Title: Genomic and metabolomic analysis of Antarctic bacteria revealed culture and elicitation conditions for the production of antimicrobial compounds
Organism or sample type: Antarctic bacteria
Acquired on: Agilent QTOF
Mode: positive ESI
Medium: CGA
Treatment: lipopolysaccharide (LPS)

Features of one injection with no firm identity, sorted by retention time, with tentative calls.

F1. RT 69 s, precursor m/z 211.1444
51.0231	488	C4H3+
53.0376	43	C4H5+
54.0318	101
65.0386	160	C5H5+
70.0648	999	C4H8N+
71.0677	45
77.0381	497	C6H5+
78.0422	44
80.0513	70
Interpretation: [M+H]+ of C11H18N2O2; a weak lead is Cyclo(proline-leucine), CC(C)CC1NC(=O)C2CCCN2C1=O or something close to it.
Candidates for C11H18N2O2 [M+H]+, with the chance of each: Cyclo(proline-leucine), CC(C)CC1NC(=O)C2CCCN2C1=O 0.51; something else 0.49

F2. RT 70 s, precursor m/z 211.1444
51.0230	999	C4H3+
53.0395	51	C4H5+
55.0549	60	C4H7+
65.0376	44	C5H5+
68.0490	172	C4H6N+
69.0155	50
70.0654	859	C4H8N+
71.0677	137
76.0156	45
77.0364	524
81.0507	117
97.0752	46	C5H9N2+
Interpretation: C11H19N2O2+; most likely C11H18N2O2 as [M+H]+. No structure assigned.

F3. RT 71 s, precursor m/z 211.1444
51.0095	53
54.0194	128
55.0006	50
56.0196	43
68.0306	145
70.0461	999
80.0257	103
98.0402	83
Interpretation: Tentative composition C11H19N2O2+. Some main peaks are unassigned, so the spectrum may be mixed.

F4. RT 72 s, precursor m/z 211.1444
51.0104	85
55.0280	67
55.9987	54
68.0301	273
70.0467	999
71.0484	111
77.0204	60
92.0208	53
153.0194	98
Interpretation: Tentative composition C11H19N2O2+. Some main peaks are unassigned, so the spectrum may be mixed.

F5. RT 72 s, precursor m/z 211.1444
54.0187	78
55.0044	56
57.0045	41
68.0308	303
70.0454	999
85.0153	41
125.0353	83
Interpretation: Tentative composition C11H19N2O2+. This scan alone may not settle the call. Some main peaks are unassigned, so the spectrum may be mixed.

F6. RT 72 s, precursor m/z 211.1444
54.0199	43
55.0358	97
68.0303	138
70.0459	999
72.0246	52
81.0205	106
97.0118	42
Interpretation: Tentative composition C11H19N2O2+. This scan alone may not settle the call. Some main peaks are unassigned, so the spectrum may be mixed.

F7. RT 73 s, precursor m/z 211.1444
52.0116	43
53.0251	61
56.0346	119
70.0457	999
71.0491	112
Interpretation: Tentative composition C11H19N2O2+. This scan alone may not settle the call. Some main peaks are unassigned, so the spectrum may be mixed.

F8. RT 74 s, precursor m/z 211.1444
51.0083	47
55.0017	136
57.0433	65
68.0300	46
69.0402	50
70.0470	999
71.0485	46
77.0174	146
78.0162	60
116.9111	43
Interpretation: Tentative composition C11H19N2O2+. Some main peaks are unassigned, so the spectrum may be mixed.

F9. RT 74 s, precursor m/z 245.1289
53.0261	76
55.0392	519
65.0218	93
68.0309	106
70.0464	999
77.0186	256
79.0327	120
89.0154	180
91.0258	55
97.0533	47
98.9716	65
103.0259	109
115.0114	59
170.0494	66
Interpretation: Tentative composition C14H17N2O2+. This scan alone may not settle the call. Some main peaks are unassigned, so the spectrum may be mixed.

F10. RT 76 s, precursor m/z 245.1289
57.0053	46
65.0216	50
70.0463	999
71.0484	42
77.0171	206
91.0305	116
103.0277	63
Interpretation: Tentative composition C14H17N2O2+. This scan alone may not settle the call. Some main peaks are unassigned, so the spectrum may be mixed.

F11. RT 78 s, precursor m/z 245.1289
65.0362	75
68.0467	121
70.0651	999	C4H8N+
71.0674	124
77.0382	404	C6H5+
79.0554	49	C6H7+
82.0645	59	C5H8N+
91.0343	170
91.0531	351	C7H7+
103.0519	201
117.0550	170
118.0594	93
137.0732	86
189.0727	55
Interpretation: C14H17N2O2+; most likely C14H16N2O2 as [M+H]+. No structure assigned. This scan alone may not settle the call.

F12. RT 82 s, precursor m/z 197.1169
51.0218	395	C4H3+
63.0204	119
65.0388	999	C5H5+
66.0407	175
77.0394	490	C6H5+
78.0447	113
79.0517	123
91.0550	128	C7H7+
103.0541	383	C8H7+ (loss of C3H10O3)
105.0691	71	C8H9+ (loss of C3H8O3)
115.0547	179	C9H7+ (loss of C2H10O3)
127.0503	62
141.0700	70
152.0614	170
Interpretation: C11H17O3+; most likely C11H16O3 as [M+H]+. No structure assigned.

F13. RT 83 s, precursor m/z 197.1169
51.0241	473	C4H3+
53.0376	229	C4H5+
65.0392	631	C5H5+
67.0171	254	C4H3O+
75.0217	241
77.0407	639
78.0447	534
89.0356	289
91.0514	377
103.0530	525	C8H7+ (loss of C3H10O3)
115.0551	999	C9H7+ (loss of C2H10O3)
116.0621	392
127.0503	466
128.0655	355
Interpretation: Tentative composition C11H17O3+.

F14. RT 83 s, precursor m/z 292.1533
57.0336	141	C3H5O+
65.0387	109	C5H5+
66.0304	99
68.9785	80
70.9598	93
71.0494	82	C4H7O+
72.0431	109	C3H6NO+
77.0389	829	C6H5+
80.0477	153	C5H6N+
91.0553	353	C7H7+
97.0768	144
103.0553	999	C8H7+
120.0802	410	C8H10N+
128.0639	85
Interpretation: C16H22NO4+; most likely C16H21NO4 as [M+H]+. No structure assigned.

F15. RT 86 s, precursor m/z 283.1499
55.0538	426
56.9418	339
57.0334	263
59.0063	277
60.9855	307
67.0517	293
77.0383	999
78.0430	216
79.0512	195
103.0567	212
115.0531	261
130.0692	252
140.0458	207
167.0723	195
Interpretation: Low-mass fragments fit 57.0334 C3H5O+, 55.0538 C4H7+.

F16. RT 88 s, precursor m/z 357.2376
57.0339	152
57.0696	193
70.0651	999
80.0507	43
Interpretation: Low-mass fragments fit 70.0651 C4H8N+, 57.0696 C4H9+, 57.0339 C3H5O+. Formula candidates: C18H33N2O5+ (73% of fragment height).

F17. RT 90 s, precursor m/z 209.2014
53.0385	150	C4H5+
55.0537	999	C4H7+
79.0638	110
128.0652	134
165.0683	57
Interpretation: Composition C13H25N2+; not identified further. This scan alone may not settle the call.
Candidates for C13H24N2 [M+H]+, with the chance of each: N,N'-dicyclohexylmethanimidamide, C(=NC1CCCCC1)NC1CCCCC1 0.11; something else 0.89

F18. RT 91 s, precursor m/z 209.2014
51.0217	84	C4H3+
53.0388	118	C4H5+
55.0550	999	C4H7+
56.0567	172
81.0681	115	C6H9+
139.0488	92
Interpretation: Tentative composition C13H25N2+.

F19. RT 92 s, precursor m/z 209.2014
51.0231	999	C4H3+
52.0273	122
53.0037	226
53.0372	308	C4H5+
55.0539	602	C4H7+
64.0297	212
65.0382	508	C5H5+
77.0384	906	C6H5+
78.0429	52
110.0363	123
121.0305	122
139.0518	91
151.0486	175
153.0604	98
Interpretation: Tentative composition C13H25N2+.

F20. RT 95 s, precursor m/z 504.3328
55.0547	999	C4H7+
57.0335	852	C3H5O+
79.0533	537	C6H7+
81.0704	469	C6H9+
91.0534	486	C7H7+
93.0686	681	C7H9+
105.0701	448	C8H9+
119.0847	665	C9H11+
131.0843	608	C10H11+
142.0762	444
143.0855	841	C11H11+
157.0982	525
169.1039	447
183.1176	449	C14H15+
Interpretation: Tentative composition C29H46NO6+.

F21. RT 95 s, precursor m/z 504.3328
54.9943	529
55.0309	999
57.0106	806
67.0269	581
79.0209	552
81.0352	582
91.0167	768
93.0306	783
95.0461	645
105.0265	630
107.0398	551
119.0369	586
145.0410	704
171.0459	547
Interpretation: Tentative composition C29H46NO6+. This scan alone may not settle the call. Some main peaks are unassigned, so the spectrum may be mixed.

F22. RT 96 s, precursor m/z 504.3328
55.0539	999	C4H7+
67.0538	535	C5H7+
79.0527	808	C6H7+
81.0700	716	C6H9+
91.0547	896	C7H7+
105.0692	922	C8H9+
107.0865	695	C8H11+
119.0838	922	C9H11+
131.0830	597
142.0773	765
143.0846	847	C11H11+
157.1024	631
169.1010	424	C13H13+
183.1157	479	C14H15+
Interpretation: Tentative composition C29H46NO6+.

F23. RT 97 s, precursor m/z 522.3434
57.0325	542	C3H5O+
81.0669	431
91.0535	374	C7H7+
95.0866	494	C7H11+
105.0705	999	C8H9+
119.0842	419	C9H11+
131.0850	273	C10H11+
135.1166	245	C10H15+
145.1011	247	C11H13+
156.0887	402
157.1016	280	C12H13+
185.1324	250	C14H17+
209.1300	340	C16H17+
227.1438	354	C16H19O+
Interpretation: Tentative composition C29H48NO7+.

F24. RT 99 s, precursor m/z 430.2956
55.0540	981	C4H7+
67.0536	862	C5H7+
76.0390	379	C2H6NO2+
79.0547	577	C6H7+
81.0689	814	C6H9+
91.0542	999	C7H7+
93.0696	449	C7H9+
95.0868	316	C7H11+
105.0702	856	C8H9+
119.0850	455	C9H11+
128.0641	283
129.0685	426	C10H9+
131.0838	345	C10H11+
143.0822	321
Interpretation: Tentative composition C26H40NO4+.

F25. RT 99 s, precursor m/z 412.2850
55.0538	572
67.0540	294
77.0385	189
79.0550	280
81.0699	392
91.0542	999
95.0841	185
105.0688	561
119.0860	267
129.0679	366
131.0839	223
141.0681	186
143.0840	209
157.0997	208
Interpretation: Low-mass fragments fit 119.0860 C9H11+, 91.0542 C7H7+, 81.0699 C6H9+, 79.0550 C6H7+, 77.0385 C6H5+, 55.0538 C4H7+. Formula candidates: C23H42NO3S+ (96% of fragment height); C26H38NO3+ (96% of fragment height).

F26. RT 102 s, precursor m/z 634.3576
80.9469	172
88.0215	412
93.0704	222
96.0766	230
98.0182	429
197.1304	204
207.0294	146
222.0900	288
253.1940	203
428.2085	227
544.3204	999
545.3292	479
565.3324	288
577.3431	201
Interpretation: Low-mass fragments fit 93.0704 C7H9+. Formula candidates: C35H56NO5S2+ (90% of fragment height).

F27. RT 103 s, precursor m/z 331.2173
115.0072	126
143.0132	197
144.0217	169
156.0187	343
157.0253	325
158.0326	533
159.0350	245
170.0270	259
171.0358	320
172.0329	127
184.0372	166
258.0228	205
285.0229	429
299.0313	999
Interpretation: Tentative composition C23H27N2+. This scan alone may not settle the call. Some main peaks are unassigned, so the spectrum may be mixed.

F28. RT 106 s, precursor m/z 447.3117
55.0539	445	C4H7+
57.0334	259	C3H5O+
67.0536	579	C5H7+
79.0540	522	C6H7+
81.0691	536	C6H9+
91.0540	649	C7H7+
93.0696	274	C7H9+
95.0863	221	C7H11+
105.0694	999	C8H9+
107.0857	417	C8H11+
117.0675	273
119.0847	631	C9H11+
131.0859	256	C10H11+
157.0997	249	C12H13+
Interpretation: C27H43O5+; most likely C27H42O5 as [M+H]+. No structure assigned.

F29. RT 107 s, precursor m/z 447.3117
55.0545	707	C4H7+
67.0541	596	C5H7+
77.0380	321	C6H5+
79.0546	316	C6H7+
81.0701	359	C6H9+
91.0537	542	C7H7+
105.0695	999	C8H9+
107.0845	246	C8H11+
119.0852	486	C9H11+
121.0989	299
129.0695	448	C10H9+
131.0837	318	C10H11+
142.0778	282
157.0997	246	C12H13+
Interpretation: C27H43O5+; most likely C27H42O5 as [M+H]+. No structure assigned.
